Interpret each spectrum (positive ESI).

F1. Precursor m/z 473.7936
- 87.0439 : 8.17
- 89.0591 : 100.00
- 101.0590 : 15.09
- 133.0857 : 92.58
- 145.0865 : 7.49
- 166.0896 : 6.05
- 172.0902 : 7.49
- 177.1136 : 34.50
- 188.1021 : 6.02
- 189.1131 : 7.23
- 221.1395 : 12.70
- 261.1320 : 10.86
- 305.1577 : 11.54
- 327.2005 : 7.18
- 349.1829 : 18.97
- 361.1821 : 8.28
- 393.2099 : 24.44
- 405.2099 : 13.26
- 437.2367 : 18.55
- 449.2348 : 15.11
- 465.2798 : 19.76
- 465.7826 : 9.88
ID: Small ions: 133.0857 C6H13O3+, 89.0591 C4H9O2+, 87.0439 C4H7O2+. Possible markers: 133.0857 (polyethylene glycol unit), 89.0591 (polyethylene glycol unit). Formula: undetermined. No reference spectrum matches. It comes off at 3.1 min.

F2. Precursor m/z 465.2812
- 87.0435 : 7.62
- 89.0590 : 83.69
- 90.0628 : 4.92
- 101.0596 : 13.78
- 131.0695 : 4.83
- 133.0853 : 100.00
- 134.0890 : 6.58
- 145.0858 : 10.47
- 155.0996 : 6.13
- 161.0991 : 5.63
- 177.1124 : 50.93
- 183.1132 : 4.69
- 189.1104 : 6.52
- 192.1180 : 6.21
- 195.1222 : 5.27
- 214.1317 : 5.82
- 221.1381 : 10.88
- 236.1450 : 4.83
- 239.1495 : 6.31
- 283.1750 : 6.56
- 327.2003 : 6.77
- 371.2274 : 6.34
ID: Small ions: 145.0858 C7H13O3+, 101.0596 C5H9O2+, 89.0590 C4H9O2+, 87.0435 C4H7O2+. Possible markers: 89.0590 (polyethylene glycol unit). Formula: undetermined. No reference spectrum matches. It comes off at 3.1 min.

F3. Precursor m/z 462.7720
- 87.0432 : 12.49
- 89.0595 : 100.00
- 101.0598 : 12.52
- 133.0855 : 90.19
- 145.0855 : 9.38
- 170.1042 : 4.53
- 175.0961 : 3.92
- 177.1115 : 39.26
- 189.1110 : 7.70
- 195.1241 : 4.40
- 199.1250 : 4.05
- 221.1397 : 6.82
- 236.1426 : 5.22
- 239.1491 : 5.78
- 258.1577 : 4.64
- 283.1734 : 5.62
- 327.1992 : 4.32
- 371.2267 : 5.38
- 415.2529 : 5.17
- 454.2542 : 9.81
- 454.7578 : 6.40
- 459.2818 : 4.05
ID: Small ions: 145.0855 C7H13O3+, 101.0598 C5H9O2+, 89.0595 C4H9O2+, 87.0432 C4H7O2+. Possible markers: 89.0595 (polyethylene glycol unit). Formula: undetermined. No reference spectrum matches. It comes off at 3.1 min.
